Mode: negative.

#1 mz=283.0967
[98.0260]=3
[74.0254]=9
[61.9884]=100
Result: Small ions: 74.0254 C2H4NO2-. Ranked ion formulas (unconfirmed): C9H19N2O6S- (79% of fragment height). It comes off at 276 s.

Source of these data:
Sample origin: Homo sapiens
MS platform: ABI Sciex 6600 TripleTOF
Genotype: circLARP2 knockout
Material: Cultured cells
Strain: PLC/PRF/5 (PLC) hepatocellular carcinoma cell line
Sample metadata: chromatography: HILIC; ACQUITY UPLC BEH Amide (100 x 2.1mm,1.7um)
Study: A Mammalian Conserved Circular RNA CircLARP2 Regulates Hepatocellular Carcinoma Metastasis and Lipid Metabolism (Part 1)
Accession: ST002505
